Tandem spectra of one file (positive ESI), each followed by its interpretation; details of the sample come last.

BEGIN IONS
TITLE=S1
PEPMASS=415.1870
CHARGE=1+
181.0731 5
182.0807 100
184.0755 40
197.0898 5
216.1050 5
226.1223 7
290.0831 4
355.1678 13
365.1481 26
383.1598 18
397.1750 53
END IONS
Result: Tentative formulas, best first: C17H32N2NaO6S+, score 0.14. Losses from the precursor: H2O to 397.1750, CH4O to 383.1598. Elutes at 493 s.

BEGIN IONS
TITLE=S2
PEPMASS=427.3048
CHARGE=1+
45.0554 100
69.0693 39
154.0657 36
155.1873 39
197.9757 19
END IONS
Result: By mass alone: 154.0657 C11H8N+, 69.0693 C5H9+. Elutes at 493 s.

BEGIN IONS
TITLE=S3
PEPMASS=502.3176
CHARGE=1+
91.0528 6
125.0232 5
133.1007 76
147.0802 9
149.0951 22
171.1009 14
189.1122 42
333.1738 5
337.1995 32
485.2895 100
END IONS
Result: [M+NH4]+ of C29H40O6; best candidate, uncertain: CCCc1ccc(C2OC(C(O)CO)C3OC(c4ccc(CCC)cc4)OC(CCC)C3O2)cc1. Elutes at 498 s.
Peak formulas, by exact mass: m/z 485.2895 C29H41O6+ (NH3 lost) | m/z 337.1995 C19H29O5+ (C10H15NO lost) | m/z 189.1122 C9H17O4+ | m/z 171.1009 C9H15O3+ | m/z 149.0951 C10H13O+ | m/z 147.0802 C10H11O+ | m/z 133.1007 C10H13+ | m/z 125.0232 C6H5O3+ | m/z 91.0528 C7H7+
Possible structures for C29H40O6 [M+NH4]+ (probability): CCCc1ccc(C2OC(C(O)CO)C3OC(c4ccc(CCC)cc4)OC(CCC)C3O2)cc1 (60%) | not listed (40%)

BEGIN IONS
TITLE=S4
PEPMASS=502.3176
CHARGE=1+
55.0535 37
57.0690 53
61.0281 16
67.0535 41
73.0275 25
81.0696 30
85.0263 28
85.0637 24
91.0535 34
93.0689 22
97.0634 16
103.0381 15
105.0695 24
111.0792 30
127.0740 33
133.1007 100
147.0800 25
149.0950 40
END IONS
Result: [M+NH4]+ of C29H40O6; best candidate, uncertain: CCCc1ccc(C2OC(C(O)CO)C3OC(c4ccc(CCC)cc4)OC(CCC)C3O2)cc1. Elutes at 498 s.
Peak formulas, by exact mass: m/z 149.0950 C10H13O+ | m/z 147.0800 C10H11O+ | m/z 133.1007 C10H13+ | m/z 127.0740 C7H11O2+ | m/z 111.0792 C7H11O+ | m/z 105.0695 C8H9+ | m/z 103.0381 C4H7O3+ | m/z 97.0634 C6H9O+ | m/z 93.0689 C7H9+ | m/z 91.0535 C7H7+ | m/z 85.0637 C5H9O+ | m/z 81.0696 C6H9+ | m/z 73.0275 C3H5O2+ | m/z 67.0535 C5H7+ | m/z 61.0281 C2H5O2+ | m/z 57.0690 C4H9+ | m/z 55.0535 C4H7+
Possible structures for C29H40O6 [M+NH4]+ (probability): CCCc1ccc(C2OC(C(O)CO)C3OC(c4ccc(CCC)cc4)OC(CCC)C3O2)cc1 (67%) | not listed (33%)

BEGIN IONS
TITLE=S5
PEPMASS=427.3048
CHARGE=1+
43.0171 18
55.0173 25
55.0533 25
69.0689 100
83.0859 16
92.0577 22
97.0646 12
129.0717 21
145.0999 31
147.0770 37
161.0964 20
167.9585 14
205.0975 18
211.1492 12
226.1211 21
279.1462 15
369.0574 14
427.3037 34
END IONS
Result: By mass alone: 83.0859 C6H11+, 69.0689 C5H9+, 55.0533 C4H7+, 55.0173 C3H3O+, 43.0171 C2H3O+. Elutes at 498 s.

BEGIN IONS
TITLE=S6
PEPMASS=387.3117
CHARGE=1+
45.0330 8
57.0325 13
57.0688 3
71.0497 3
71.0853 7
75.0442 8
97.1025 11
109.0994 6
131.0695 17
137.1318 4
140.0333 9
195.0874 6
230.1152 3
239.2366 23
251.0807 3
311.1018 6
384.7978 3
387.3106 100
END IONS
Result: Ion C22H43O5+, likely [M+H]+ of C22H42O5; structure open. A better scan would help confirm this. Elutes at 499 s.
Peak formulas, by exact mass: m/z 387.3106 C22H43O5+ (precursor) | m/z 239.2366 C16H31O+ (C6H12O4 lost) | m/z 137.1318 C10H17+ | m/z 131.0695 C6H11O3+ | m/z 75.0442 C3H7O2+ | m/z 71.0853 C5H11+ | m/z 71.0497 C4H7O+ | m/z 57.0688 C4H9+ | m/z 57.0325 C3H5O+ | m/z 45.0330 C2H5O+

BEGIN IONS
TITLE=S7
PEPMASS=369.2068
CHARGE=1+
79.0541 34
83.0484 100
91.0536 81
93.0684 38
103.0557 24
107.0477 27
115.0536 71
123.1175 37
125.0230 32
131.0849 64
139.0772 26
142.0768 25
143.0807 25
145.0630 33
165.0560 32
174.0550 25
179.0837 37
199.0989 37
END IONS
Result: Ion C23H29O4+, likely [M+H]+ of C23H28O4; structure open. Elutes at 500 s.
Peak formulas, by exact mass: m/z 179.0837 C14H11+ (C9H18O4 lost) | m/z 142.0768 C11H10+• | m/z 131.0849 C10H11+ | m/z 125.0230 C6H5O3+ | m/z 123.1175 C9H15+ | m/z 115.0536 C9H7+ | m/z 107.0477 C7H7O+ | m/z 93.0684 C7H9+ | m/z 91.0536 C7H7+ | m/z 83.0484 C5H7O+ | m/z 79.0541 C6H7+

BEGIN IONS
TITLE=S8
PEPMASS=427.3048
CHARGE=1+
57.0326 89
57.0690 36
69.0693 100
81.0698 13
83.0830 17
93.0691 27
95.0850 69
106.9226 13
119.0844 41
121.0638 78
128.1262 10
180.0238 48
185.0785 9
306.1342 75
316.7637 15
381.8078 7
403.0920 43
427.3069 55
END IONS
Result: Tentative formulas, best first: C24H43O6+, score 0.13. By mass alone: 95.0850 C7H11+, 93.0691 C7H9+, 81.0698 C6H9+, 69.0693 C5H9+, 57.0690 C4H9+, 57.0326 C3H5O+. Elutes at 501 s.

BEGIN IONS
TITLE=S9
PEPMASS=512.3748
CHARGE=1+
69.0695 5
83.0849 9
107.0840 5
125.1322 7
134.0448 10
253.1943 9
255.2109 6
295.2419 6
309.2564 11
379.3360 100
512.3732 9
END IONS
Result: [M+H]+ of C32H49NO4, probably 1-(ergostan-3beta-yl)-aspartate, CC(C)C(C)C=CC(C)C1CCC2C3=CC=C4CC(OC(=O)C(N)CC(=O)O)CCC4(C)C3CCC21C. Likely class: Steroids and steroid derivatives. Elutes at 502 s.
Peak formulas, by exact mass: m/z 512.3732 C32H50NO4+ (precursor) | m/z 379.3360 C28H43+ (C4H7NO4 lost) | m/z 309.2564 C23H33+ | m/z 295.2419 C22H31+ | m/z 255.2109 C19H27+ | m/z 253.1943 C19H25+ | m/z 134.0448 C4H8NO4+ (*OC(=O)C(N)CC(=O)O) | m/z 125.1322 C9H17+ (*C(C)C=CC(C)C(C)C) | m/z 107.0840 C8H11+ | m/z 83.0849 C6H11+ | m/z 69.0695 C5H9+
Possible structures for C32H49NO4 [M+H]+ (probability): 1-(ergostan-3beta-yl)-aspartate, CC(C)C(C)C=CC(C)C1CCC2C3=CC=C4CC(OC(=O)C(N)CC(=O)O)CCC4(C)C3CCC21C (72%) | not listed (28%)

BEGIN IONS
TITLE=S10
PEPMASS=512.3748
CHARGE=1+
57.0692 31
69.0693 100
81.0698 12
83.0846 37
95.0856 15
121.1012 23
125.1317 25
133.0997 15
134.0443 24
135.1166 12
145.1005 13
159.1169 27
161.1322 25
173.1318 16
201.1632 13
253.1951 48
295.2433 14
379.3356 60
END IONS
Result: Ion formula probably C32H50NO4+. Elutes at 502 s.
Peak formulas, by exact mass: m/z 379.3356 C28H43+ (C4H7NO4 lost) | m/z 253.1951 C19H25+ | m/z 201.1632 C15H21+ | m/z 173.1318 C13H17+ | m/z 161.1322 C12H17+ | m/z 159.1169 C12H15+ | m/z 145.1005 C11H13+ | m/z 135.1166 C10H15+ | m/z 134.0443 C4H8NO4+ | m/z 133.0997 C10H13+ | m/z 125.1317 C9H17+ | m/z 121.1012 C9H13+ | m/z 95.0856 C7H11+ | m/z 83.0846 C6H11+ | m/z 81.0698 C6H9+ | m/z 69.0693 C5H9+ | m/z 57.0692 C4H9+
Possible structures for C32H49NO4 [M+H]+ (probability): 1-(ergostan-3beta-yl)-aspartate, CC(C)C(C)C=CC(C)C1CCC2C3=CC=C4CC(OC(=O)C(N)CC(=O)O)CCC4(C)C3CCC21C (29%) | not listed (71%)

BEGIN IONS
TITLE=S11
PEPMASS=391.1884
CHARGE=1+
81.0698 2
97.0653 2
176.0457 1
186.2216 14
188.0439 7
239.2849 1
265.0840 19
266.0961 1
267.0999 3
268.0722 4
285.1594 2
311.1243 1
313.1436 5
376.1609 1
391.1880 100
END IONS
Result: Ion formula probably C23H28NaO4+. Another ion of the same compound would help confirm this. Elutes at 502 s.
Peak formulas, by exact mass: m/z 391.1880 C23H28NaO4+ (precursor) | m/z 313.1436 C19H21O4+ (C4H7Na lost) | m/z 188.0439 C9H9NaO3+• | m/z 97.0653 C6H9O+ | m/z 81.0698 C6H9+

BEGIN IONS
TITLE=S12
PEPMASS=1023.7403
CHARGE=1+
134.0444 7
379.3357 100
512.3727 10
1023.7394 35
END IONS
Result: Ion formula probably C64H99N2O8+. Another ion of the same compound would help confirm this. Elutes at 503 s.
Peak formulas, by exact mass: m/z 1023.7394 C64H99N2O8+ (precursor) | m/z 512.3727 C32H50NO4+ | m/z 379.3357 C28H43+ | m/z 134.0444 C4H8NO4+

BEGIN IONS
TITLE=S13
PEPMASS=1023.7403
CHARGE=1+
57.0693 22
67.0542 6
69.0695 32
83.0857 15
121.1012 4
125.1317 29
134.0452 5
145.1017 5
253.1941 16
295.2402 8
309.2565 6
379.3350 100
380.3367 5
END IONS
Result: Ion formula probably C64H99N2O8+. Another ion of the same compound would help confirm this. Elutes at 504 s.
Peak formulas, by exact mass: m/z 379.3350 C28H43+ | m/z 309.2565 C23H33+ | m/z 295.2402 C22H31+ | m/z 253.1941 C19H25+ | m/z 145.1017 C11H13+ | m/z 134.0452 C4H8NO4+ | m/z 125.1317 C9H17+ | m/z 121.1012 C9H13+ | m/z 83.0857 C6H11+ | m/z 69.0695 C5H9+ | m/z 67.0542 C5H7+ | m/z 57.0693 C4H9+

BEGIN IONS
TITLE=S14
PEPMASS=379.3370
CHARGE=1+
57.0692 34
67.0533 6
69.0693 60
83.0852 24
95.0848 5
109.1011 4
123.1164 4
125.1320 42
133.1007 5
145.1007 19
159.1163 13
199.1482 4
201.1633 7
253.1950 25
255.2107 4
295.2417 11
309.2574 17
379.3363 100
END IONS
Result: [M+H-H2O]+ of C28H44O, probably Ergosterol, CC(C)C(C)C=CC(C)C1CCC2C3=CC=C4CC(O)CCC4(C)C3CCC21C. Likely class: Steroids and steroid derivatives. Elutes at 504 s.
Peak formulas, by exact mass: m/z 379.3363 C28H43+ (precursor) | m/z 309.2574 C23H33+ (C5H10 lost) | m/z 295.2417 C22H31+ (C6H12 lost) | m/z 255.2107 C19H27+ (C9H16 lost) | m/z 253.1950 C19H25+ (C9H18 lost) | m/z 201.1633 C15H21+ (C13H22 lost) | m/z 199.1482 C15H19+ (C13H24 lost) | m/z 159.1163 C12H15+ | m/z 145.1007 C11H13+ | m/z 133.1007 C10H13+ | m/z 125.1320 C9H17+ (*C(C)C=CC(C)C(C)C) | m/z 123.1164 C9H15+ | m/z 109.1011 C8H13+ | m/z 95.0848 C7H11+ | m/z 83.0852 C6H11+ | m/z 69.0693 C5H9+ | m/z 67.0533 C5H7+ | m/z 57.0692 C4H9+
Possible structures for C28H44O [M+H-H2O]+ (probability): Ergosterol, CC(C)C(C)C=CC(C)C1CCC2C3=CC=C4CC(O)CCC4(C)C3CCC21C (71%) | not listed (29%)

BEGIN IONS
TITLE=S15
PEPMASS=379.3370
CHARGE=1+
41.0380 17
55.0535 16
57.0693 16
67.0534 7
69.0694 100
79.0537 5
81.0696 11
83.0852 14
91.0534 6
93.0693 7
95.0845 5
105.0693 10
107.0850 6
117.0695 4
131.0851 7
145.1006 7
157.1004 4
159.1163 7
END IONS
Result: The ion is C28H43+. Likely class: Steroids and steroid derivatives. A better scan would help confirm this. Elutes at 504 s.
Peak formulas, by exact mass: m/z 159.1163 C12H15+ | m/z 157.1004 C12H13+ | m/z 145.1006 C11H13+ | m/z 131.0851 C10H11+ | m/z 117.0695 C9H9+ | m/z 107.0850 C8H11+ | m/z 105.0693 C8H9+ | m/z 95.0845 C7H11+ | m/z 93.0693 C7H9+ | m/z 91.0534 C7H7+ | m/z 83.0852 C6H11+ | m/z 81.0696 C6H9+ | m/z 79.0537 C6H7+ | m/z 69.0694 C5H9+ | m/z 67.0534 C5H7+ | m/z 57.0693 C4H9+ | m/z 55.0535 C4H7+ | m/z 41.0380 C3H5+
Possible structures (probability): Ergosterol, CC(C)C(C)C=CC(C)C1CCC2C3=CC=C4CC(O)CCC4(C)C3CCC21C as [M+H-H2O]+ (23%) | CC(C)C(C)C=CC(C)C1CCC2C3C(O)C=C4CC(O)CCC4(C)C3CCC12C as [M+H-2H2O]+ (7%) | CC1=C(C=CC2=CCCC3(C)C2CCC3C(C)C=CC(C)C(C)C)CC(O)CC1 as [M+H-H2O]+ (4%) | ergosta-7,22-diene-3beta,6beta-diol, CC(C)C(C)C=CC(C)C1CCC2C3=CC(O)C4CC(O)CCC4(C)C3CCC21C as [M+H-2H2O]+ (3%) | not listed (63%)

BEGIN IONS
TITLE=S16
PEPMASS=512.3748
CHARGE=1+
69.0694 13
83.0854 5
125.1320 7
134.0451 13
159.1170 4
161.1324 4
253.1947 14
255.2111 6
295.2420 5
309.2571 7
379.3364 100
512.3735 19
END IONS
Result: [M+H]+ of C32H49NO4, probably 1-(ergostan-3beta-yl)-aspartate, CC(C)C(C)C=CC(C)C1CCC2C3=CC=C4CC(OC(=O)C(N)CC(=O)O)CCC4(C)C3CCC21C. Likely class: Steroids and steroid derivatives. Elutes at 504 s.
Peak formulas, by exact mass: m/z 512.3735 C32H50NO4+ (precursor) | m/z 379.3364 C28H43+ (C4H7NO4 lost) | m/z 309.2571 C23H33+ | m/z 295.2420 C22H31+ | m/z 255.2111 C19H27+ | m/z 253.1947 C19H25+ | m/z 161.1324 C12H17+ | m/z 159.1170 C12H15+ | m/z 134.0451 C4H8NO4+ (*OC(=O)C(N)CC(=O)O) | m/z 125.1320 C9H17+ (*C(C)C=CC(C)C(C)C) | m/z 83.0854 C6H11+ | m/z 69.0694 C5H9+
Possible structures for C32H49NO4 [M+H]+ (probability): 1-(ergostan-3beta-yl)-aspartate, CC(C)C(C)C=CC(C)C1CCC2C3=CC=C4CC(OC(=O)C(N)CC(=O)O)CCC4(C)C3CCC21C (72%) | not listed (28%)

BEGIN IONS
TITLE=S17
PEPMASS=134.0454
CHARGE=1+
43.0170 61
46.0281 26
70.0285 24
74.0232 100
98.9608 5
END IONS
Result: [M+H]+ of C4H7NO4, probably Aspartic acid, NC(CC(=O)O)C(=O)O. Likely class: Carboxylic acids and derivatives. Elutes at 506 s.
Peak formulas, by exact mass: m/z 74.0232 C2H4NO2+ (C2H4O2 lost) | m/z 70.0285 C3H4NO+ (CH2O2 + H2O lost) | m/z 46.0281 CH4NO+ (C3H4O3 lost) | m/z 43.0170 C2H3O+ (C2H5NO3 lost)
Possible structures for C4H7NO4 [M+H]+ (probability): Aspartic acid, NC(CC(=O)O)C(=O)O (88%) | not listed (12%)

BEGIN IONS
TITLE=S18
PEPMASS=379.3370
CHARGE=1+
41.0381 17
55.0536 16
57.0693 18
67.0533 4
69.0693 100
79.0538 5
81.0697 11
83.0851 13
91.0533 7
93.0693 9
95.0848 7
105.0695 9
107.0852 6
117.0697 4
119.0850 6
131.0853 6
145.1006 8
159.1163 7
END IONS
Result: The ion is C28H43+. Likely class: Steroids and steroid derivatives. A better scan would help confirm this. Elutes at 507 s.
Peak formulas, by exact mass: m/z 159.1163 C12H15+ | m/z 145.1006 C11H13+ | m/z 131.0853 C10H11+ | m/z 119.0850 C9H11+ | m/z 117.0697 C9H9+ | m/z 107.0852 C8H11+ | m/z 105.0695 C8H9+ | m/z 95.0848 C7H11+ | m/z 93.0693 C7H9+ | m/z 91.0533 C7H7+ | m/z 83.0851 C6H11+ | m/z 81.0697 C6H9+ | m/z 79.0538 C6H7+ | m/z 69.0693 C5H9+ | m/z 67.0533 C5H7+ | m/z 57.0693 C4H9+ | m/z 55.0536 C4H7+ | m/z 41.0381 C3H5+
Possible structures (probability): Ergosterol, CC(C)C(C)C=CC(C)C1CCC2C3=CC=C4CC(O)CCC4(C)C3CCC21C as [M+H-H2O]+ (23%) | CC(C)C(C)C=CC(C)C1CCC2C3C(O)C=C4CC(O)CCC4(C)C3CCC12C as [M+H-2H2O]+ (7%) | CC1=C(C=CC2=CCCC3(C)C2CCC3C(C)C=CC(C)C(C)C)CC(O)CC1 as [M+H-H2O]+ (4%) | ergosta-7,22-diene-3beta,6beta-diol, CC(C)C(C)C=CC(C)C1CCC2C3=CC(O)C4CC(O)CCC4(C)C3CCC21C as [M+H-2H2O]+ (3%) | not listed (63%)

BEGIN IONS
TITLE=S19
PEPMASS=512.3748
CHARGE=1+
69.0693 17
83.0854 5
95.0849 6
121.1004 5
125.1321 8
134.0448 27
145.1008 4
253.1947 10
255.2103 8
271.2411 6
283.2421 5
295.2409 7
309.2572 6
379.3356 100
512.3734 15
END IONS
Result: [M+H]+ of C32H49NO4, probably 1-(ergostan-3beta-yl)-aspartate, CC(C)C(C)C=CC(C)C1CCC2C3=CC=C4CC(OC(=O)C(N)CC(=O)O)CCC4(C)C3CCC21C. Likely class: Steroids and steroid derivatives. Elutes at 507 s.
Peak formulas, by exact mass: m/z 512.3734 C32H50NO4+ (precursor) | m/z 379.3356 C28H43+ (C4H7NO4 lost) | m/z 309.2572 C23H33+ | m/z 295.2409 C22H31+ | m/z 283.2421 C21H31+ | m/z 271.2411 C20H31+ | m/z 255.2103 C19H27+ | m/z 253.1947 C19H25+ | m/z 145.1008 C11H13+ | m/z 134.0448 C4H8NO4+ (*OC(=O)C(N)CC(=O)O) | m/z 125.1321 C9H17+ (*C(C)C=CC(C)C(C)C) | m/z 121.1004 C9H13+ | m/z 95.0849 C7H11+ | m/z 83.0854 C6H11+ | m/z 69.0693 C5H9+
Possible structures for C32H49NO4 [M+H]+ (probability): 1-(ergostan-3beta-yl)-aspartate, CC(C)C(C)C=CC(C)C1CCC2C3=CC=C4CC(OC(=O)C(N)CC(=O)O)CCC4(C)C3CCC21C (72%) | not listed (28%)

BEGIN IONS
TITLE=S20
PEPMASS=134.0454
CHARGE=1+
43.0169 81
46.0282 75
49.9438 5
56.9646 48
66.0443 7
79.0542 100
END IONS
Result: Ion C4H8NO4+, likely [M+H]+ of C4H7NO4; structure open. Elutes at 508 s.
Peak formulas, by exact mass: m/z 46.0282 CH4NO+ (C3H4O3 lost) | m/z 43.0169 C2H3O+ (C2H5NO3 lost)
Possible structures for C4H7NO4 [M+H]+ (probability): Aspartic acid, NC(CC(=O)O)C(=O)O (47%) | not listed (53%)

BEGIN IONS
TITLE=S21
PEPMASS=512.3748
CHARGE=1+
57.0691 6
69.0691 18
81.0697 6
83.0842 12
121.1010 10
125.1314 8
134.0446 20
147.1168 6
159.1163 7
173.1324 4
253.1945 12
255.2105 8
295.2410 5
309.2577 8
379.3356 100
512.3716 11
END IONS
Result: Ion formula probably C32H50NO4+. Elutes at 509 s.
Peak formulas, by exact mass: m/z 512.3716 C32H50NO4+ (precursor) | m/z 379.3356 C28H43+ (C4H7NO4 lost) | m/z 309.2577 C23H33+ | m/z 295.2410 C22H31+ | m/z 255.2105 C19H27+ | m/z 253.1945 C19H25+ | m/z 173.1324 C13H17+ | m/z 159.1163 C12H15+ | m/z 147.1168 C11H15+ | m/z 134.0446 C4H8NO4+ | m/z 125.1314 C9H17+ | m/z 121.1010 C9H13+ | m/z 83.0842 C6H11+ | m/z 81.0697 C6H9+ | m/z 69.0691 C5H9+ | m/z 57.0691 C4H9+
Possible structures for C32H49NO4 [M+H]+ (probability): 1-(ergostan-3beta-yl)-aspartate, CC(C)C(C)C=CC(C)C1CCC2C3=CC=C4CC(OC(=O)C(N)CC(=O)O)CCC4(C)C3CCC21C (29%) | not listed (71%)

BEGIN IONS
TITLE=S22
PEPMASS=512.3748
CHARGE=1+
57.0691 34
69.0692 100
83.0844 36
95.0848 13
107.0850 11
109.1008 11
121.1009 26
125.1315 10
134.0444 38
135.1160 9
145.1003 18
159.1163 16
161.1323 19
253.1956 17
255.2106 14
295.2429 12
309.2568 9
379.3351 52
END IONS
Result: Ion formula probably C32H50NO4+. Elutes at 509 s.
Peak formulas, by exact mass: m/z 379.3351 C28H43+ (C4H7NO4 lost) | m/z 309.2568 C23H33+ | m/z 295.2429 C22H31+ | m/z 255.2106 C19H27+ | m/z 253.1956 C19H25+ | m/z 161.1323 C12H17+ | m/z 159.1163 C12H15+ | m/z 145.1003 C11H13+ | m/z 135.1160 C10H15+ | m/z 134.0444 C4H8NO4+ | m/z 125.1315 C9H17+ | m/z 121.1009 C9H13+ | m/z 109.1008 C8H13+ | m/z 107.0850 C8H11+ | m/z 95.0848 C7H11+ | m/z 83.0844 C6H11+ | m/z 69.0692 C5H9+ | m/z 57.0691 C4H9+
Possible structures for C32H49NO4 [M+H]+ (probability): 1-(ergostan-3beta-yl)-aspartate, CC(C)C(C)C=CC(C)C1CCC2C3=CC=C4CC(OC(=O)C(N)CC(=O)O)CCC4(C)C3CCC21C (29%) | not listed (71%)

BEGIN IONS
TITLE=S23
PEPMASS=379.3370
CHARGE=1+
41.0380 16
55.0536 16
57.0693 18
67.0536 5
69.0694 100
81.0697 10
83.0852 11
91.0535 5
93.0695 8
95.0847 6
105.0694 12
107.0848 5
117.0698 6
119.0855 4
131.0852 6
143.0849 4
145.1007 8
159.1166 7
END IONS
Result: The ion is C28H43+. Likely class: Steroids and steroid derivatives. A better scan would help confirm this. Elutes at 510 s.
Peak formulas, by exact mass: m/z 159.1166 C12H15+ | m/z 145.1007 C11H13+ | m/z 143.0849 C11H11+ | m/z 131.0852 C10H11+ | m/z 119.0855 C9H11+ | m/z 117.0698 C9H9+ | m/z 107.0848 C8H11+ | m/z 105.0694 C8H9+ | m/z 95.0847 C7H11+ | m/z 93.0695 C7H9+ | m/z 91.0535 C7H7+ | m/z 83.0852 C6H11+ | m/z 81.0697 C6H9+ | m/z 69.0694 C5H9+ | m/z 67.0536 C5H7+ | m/z 57.0693 C4H9+ | m/z 55.0536 C4H7+ | m/z 41.0380 C3H5+
Possible structures (probability): Ergosterol, CC(C)C(C)C=CC(C)C1CCC2C3=CC=C4CC(O)CCC4(C)C3CCC21C as [M+H-H2O]+ (23%) | CC(C)C(C)C=CC(C)C1CCC2C3C(O)C=C4CC(O)CCC4(C)C3CCC12C as [M+H-2H2O]+ (7%) | CC1=C(C=CC2=CCCC3(C)C2CCC3C(C)C=CC(C)C(C)C)CC(O)CC1 as [M+H-H2O]+ (4%) | ergosta-7,22-diene-3beta,6beta-diol, CC(C)C(C)C=CC(C)C1CCC2C3=CC(O)C4CC(O)CCC4(C)C3CCC21C as [M+H-2H2O]+ (3%) | not listed (63%)

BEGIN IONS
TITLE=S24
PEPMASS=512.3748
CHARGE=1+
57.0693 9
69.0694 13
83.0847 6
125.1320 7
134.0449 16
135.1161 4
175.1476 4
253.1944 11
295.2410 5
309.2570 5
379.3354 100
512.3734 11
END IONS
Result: [M+H]+ of C32H49NO4, probably 1-(ergostan-3beta-yl)-aspartate, CC(C)C(C)C=CC(C)C1CCC2C3=CC=C4CC(OC(=O)C(N)CC(=O)O)CCC4(C)C3CCC21C. Likely class: Steroids and steroid derivatives. Elutes at 510 s.
Peak formulas, by exact mass: m/z 512.3734 C32H50NO4+ (precursor) | m/z 379.3354 C28H43+ (C4H7NO4 lost) | m/z 309.2570 C23H33+ | m/z 295.2410 C22H31+ | m/z 253.1944 C19H25+ | m/z 175.1476 C13H19+ | m/z 135.1161 C10H15+ | m/z 134.0449 C4H8NO4+ (*OC(=O)C(N)CC(=O)O) | m/z 125.1320 C9H17+ (*C(C)C=CC(C)C(C)C) | m/z 83.0847 C6H11+ | m/z 69.0694 C5H9+ | m/z 57.0693 C4H9+
Possible structures for C32H49NO4 [M+H]+ (probability): 1-(ergostan-3beta-yl)-aspartate, CC(C)C(C)C=CC(C)C1CCC2C3=CC=C4CC(OC(=O)C(N)CC(=O)O)CCC4(C)C3CCC21C (73%) | not listed (27%)

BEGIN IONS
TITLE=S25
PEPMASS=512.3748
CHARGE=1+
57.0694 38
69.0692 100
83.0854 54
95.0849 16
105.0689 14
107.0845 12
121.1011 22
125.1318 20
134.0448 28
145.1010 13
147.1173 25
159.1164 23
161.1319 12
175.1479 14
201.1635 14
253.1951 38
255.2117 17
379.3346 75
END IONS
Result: Ion formula probably C32H50NO4+. Elutes at 510 s.
Peak formulas, by exact mass: m/z 379.3346 C28H43+ (C4H7NO4 lost) | m/z 253.1951 C19H25+ | m/z 201.1635 C15H21+ | m/z 175.1479 C13H19+ | m/z 161.1319 C12H17+ | m/z 159.1164 C12H15+ | m/z 147.1173 C11H15+ | m/z 145.1010 C11H13+ | m/z 134.0448 C4H8NO4+ | m/z 125.1318 C9H17+ | m/z 121.1011 C9H13+ | m/z 107.0845 C8H11+ | m/z 105.0689 C8H9+ | m/z 95.0849 C7H11+ | m/z 83.0854 C6H11+ | m/z 69.0692 C5H9+ | m/z 57.0694 C4H9+
Possible structures for C32H49NO4 [M+H]+ (probability): 1-(ergostan-3beta-yl)-aspartate, CC(C)C(C)C=CC(C)C1CCC2C3=CC=C4CC(OC(=O)C(N)CC(=O)O)CCC4(C)C3CCC21C (29%) | not listed (71%)

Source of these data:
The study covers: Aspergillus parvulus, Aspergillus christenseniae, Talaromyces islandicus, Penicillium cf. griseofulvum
MS platform: 6545 Q-TOF LC/MS
Study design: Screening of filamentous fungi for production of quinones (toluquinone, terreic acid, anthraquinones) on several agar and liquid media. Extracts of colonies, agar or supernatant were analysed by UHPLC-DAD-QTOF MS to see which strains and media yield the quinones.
Study: Production of fungal quinones - problems and prospects MS data
MassIVE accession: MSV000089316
